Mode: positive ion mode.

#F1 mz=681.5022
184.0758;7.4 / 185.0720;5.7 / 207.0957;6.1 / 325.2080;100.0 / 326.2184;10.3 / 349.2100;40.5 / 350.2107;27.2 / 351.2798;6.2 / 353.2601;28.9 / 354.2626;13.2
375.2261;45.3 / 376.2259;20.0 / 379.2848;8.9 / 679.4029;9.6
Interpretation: Ranked ion formulas (unconfirmed): C38H69N2O8+, score 0.17. tR 504 s.

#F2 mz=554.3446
85.1014;7.8 = C6H13+ / 88.0393;8.1 = C3H6NO2+ / 106.0503;11.4 = C3H8NO3+ / 123.1143;13.5 / 133.0951;7.1 / 139.0763;8.8 / 173.0197;11.6 / 184.0735;21.2 / 340.3267;8.4 / 369.3345;100.0 = C23H45O3+
370.3141;7.9 / 370.3390;15.3 / 382.3184;11.7 / 552.3975;8.1
Interpretation: Tentatively the lipid LPS 20:0 (C26H52NO9P, [M+H]+). Confidence 0.60. tR 507 s.

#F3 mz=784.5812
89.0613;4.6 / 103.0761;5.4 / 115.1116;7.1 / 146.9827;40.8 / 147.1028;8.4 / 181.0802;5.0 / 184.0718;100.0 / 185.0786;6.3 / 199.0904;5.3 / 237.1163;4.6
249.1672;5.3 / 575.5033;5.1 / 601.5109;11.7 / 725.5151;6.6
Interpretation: Tentative composition C44H83NO8P+. tR 594 s.

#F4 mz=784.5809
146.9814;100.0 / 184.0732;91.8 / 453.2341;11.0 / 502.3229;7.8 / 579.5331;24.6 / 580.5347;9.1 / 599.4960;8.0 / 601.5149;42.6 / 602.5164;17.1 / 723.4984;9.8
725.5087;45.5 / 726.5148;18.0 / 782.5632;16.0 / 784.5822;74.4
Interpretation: Composition C44H83NO8P+; not identified further. tR 532 s.

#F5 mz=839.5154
125.0535;3.8 / 133.0888;6.4 / 169.0287;10.1 / 184.0720;18.2 / 185.0783;5.8 / 199.1098;3.8 / 379.2816;4.2 / 409.2772;4.8 / 431.2516;100.0 / 432.2558;21.9
433.2691;5.8 / 483.2426;9.0 = C18H41N2NaO9P+ / 485.2140;4.2 / 655.5887;3.7
Interpretation: Tentative composition C42H77N2NaO11P+. Another ion of the same compound would help confirm this. Confidence 0.64. tR 502 s.

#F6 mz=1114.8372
184.0760;12.9 / 593.3693;6.3 / 725.5161;17.4 / 756.5587;30.3 / 757.5596;18.6 / 782.5703;36.4 = C44H81NO8P+ / 783.5594;7.6 / 784.5869;100.0 = C44H83NO8P+ / 785.5805;32.2 / 786.5737;16.6 = C44H83O9P+•
808.5781;17.1 = C50H81O6P+• / 809.5955;14.2 / 810.5869;14.1 / 811.5967;9.0 = C50H84O6P+
Interpretation: Tentative composition C66H117NO10P+. Confidence 0.56. tR 506 s.

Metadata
Organism: Mus musculus
Mass spectrometer: maXis 4G
Extract: methanol-water (7:3)
Material: colon
Treatment: glycocholic acid gavage
Title: Bile acids gavage experiment
Tags: bile acids, mice
MassIVE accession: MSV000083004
